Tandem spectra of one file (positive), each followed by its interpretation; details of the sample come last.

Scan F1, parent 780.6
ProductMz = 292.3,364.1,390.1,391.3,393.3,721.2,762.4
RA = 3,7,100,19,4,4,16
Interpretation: Tentative composition C45H83NO7P+. Retention 1833 s.

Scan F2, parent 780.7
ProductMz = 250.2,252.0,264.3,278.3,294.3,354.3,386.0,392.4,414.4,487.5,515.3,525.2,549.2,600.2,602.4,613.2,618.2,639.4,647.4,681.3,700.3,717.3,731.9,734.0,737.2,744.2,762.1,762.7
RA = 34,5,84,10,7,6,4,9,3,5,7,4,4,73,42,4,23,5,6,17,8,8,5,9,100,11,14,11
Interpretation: Tentative composition C47H90NO7+. A better scan would help confirm this. Retention 2328 s.

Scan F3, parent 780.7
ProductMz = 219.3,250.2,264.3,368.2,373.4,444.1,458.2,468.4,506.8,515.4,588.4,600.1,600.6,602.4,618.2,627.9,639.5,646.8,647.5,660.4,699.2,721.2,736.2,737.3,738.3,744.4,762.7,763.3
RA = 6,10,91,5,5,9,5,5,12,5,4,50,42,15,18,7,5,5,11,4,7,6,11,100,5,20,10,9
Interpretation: Tentative composition C47H90NO7+. A better scan would help confirm this. Retention 2343 s.

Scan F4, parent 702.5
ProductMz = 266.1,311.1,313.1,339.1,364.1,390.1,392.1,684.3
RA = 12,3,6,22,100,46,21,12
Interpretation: Tentative composition C39H77NO7P+. Retention 1726 s.

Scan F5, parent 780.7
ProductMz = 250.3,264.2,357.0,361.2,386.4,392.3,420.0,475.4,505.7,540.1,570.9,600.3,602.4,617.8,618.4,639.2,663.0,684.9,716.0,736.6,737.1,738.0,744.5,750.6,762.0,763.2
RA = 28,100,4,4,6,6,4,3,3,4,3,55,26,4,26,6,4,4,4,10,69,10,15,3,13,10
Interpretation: Tentative composition C47H90NO7+. A better scan would help confirm this. Retention 2334 s.

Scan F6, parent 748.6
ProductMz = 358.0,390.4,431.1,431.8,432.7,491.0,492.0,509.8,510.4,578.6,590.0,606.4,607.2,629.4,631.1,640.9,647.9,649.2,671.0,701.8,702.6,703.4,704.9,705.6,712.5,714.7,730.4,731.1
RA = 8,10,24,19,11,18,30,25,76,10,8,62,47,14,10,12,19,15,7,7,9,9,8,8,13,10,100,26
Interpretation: Tentative composition C42H87NO7P+. Retention 2049 s.

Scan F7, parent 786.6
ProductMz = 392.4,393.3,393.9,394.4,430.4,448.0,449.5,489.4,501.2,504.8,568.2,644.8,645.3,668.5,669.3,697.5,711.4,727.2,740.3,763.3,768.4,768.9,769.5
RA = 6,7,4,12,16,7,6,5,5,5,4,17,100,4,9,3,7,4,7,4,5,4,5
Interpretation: Tentative composition C44H85NO8P+. Retention 2465 s.

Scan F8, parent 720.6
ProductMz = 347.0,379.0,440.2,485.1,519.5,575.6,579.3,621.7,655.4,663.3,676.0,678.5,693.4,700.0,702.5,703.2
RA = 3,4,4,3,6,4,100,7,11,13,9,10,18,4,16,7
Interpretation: Tentative composition C39H79NO8P+. A better scan would help confirm this. Retention 1793 s.

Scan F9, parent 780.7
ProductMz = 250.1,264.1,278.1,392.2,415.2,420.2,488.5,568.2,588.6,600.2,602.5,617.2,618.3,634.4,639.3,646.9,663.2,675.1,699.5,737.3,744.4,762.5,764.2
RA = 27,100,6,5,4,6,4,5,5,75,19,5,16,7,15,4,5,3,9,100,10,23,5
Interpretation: Tentative composition C47H90NO7+. A better scan would help confirm this. Retention 2341 s.

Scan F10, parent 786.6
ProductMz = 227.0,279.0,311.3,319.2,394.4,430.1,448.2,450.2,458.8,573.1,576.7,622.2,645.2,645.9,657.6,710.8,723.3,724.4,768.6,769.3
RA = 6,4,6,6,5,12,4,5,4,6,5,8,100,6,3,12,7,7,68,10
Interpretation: Tentative composition C44H85NO8P+. Retention 2495 s.

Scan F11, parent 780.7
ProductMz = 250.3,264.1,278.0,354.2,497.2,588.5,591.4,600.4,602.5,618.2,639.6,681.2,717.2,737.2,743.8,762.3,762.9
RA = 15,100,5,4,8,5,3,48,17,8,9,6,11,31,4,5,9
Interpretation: Tentative composition C47H90NO7+. Retention 2336 s.

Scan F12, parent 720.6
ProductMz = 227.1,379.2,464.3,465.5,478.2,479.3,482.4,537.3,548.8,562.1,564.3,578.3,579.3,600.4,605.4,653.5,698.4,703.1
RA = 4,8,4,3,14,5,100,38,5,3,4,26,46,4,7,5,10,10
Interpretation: Tentative composition C40H83NO7P+. Retention 1723 s.

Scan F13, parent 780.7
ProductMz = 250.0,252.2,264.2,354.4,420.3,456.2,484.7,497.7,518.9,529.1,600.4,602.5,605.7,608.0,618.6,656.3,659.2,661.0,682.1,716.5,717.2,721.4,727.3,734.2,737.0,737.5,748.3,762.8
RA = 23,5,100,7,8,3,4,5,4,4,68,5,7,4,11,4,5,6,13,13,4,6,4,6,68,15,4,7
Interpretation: Tentative composition C47H90NO7+. A better scan would help confirm this. Retention 2339 s.

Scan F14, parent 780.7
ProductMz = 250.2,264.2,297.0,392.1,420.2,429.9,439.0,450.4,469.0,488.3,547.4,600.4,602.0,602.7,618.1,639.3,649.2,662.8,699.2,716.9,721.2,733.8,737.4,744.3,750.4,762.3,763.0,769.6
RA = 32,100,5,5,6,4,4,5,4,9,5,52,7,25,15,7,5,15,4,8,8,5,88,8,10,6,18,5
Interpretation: Tentative composition C47H90NO7+. A better scan would help confirm this. Retention 2330 s.

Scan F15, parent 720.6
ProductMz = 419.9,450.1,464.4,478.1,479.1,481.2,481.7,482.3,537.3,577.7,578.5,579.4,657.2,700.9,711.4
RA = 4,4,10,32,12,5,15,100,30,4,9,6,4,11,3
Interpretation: Tentative composition C40H83NO7P+. Retention 1697 s.

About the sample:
Organism or sample type: Homo sapiens
Preparation in this study: Lipid extraction from cultured fibroblasts; lipidomics by LC-MS.
Sample metadata: genotype: PEX11 knockdown; material: fibroblast cells; treatment: mock infection
Dataset: MetaboLights MTBLS652 - GNPS Infection-Induced Peroxisome Biogenesis Is a Metabolic Strategy for Herpesvirus Replication
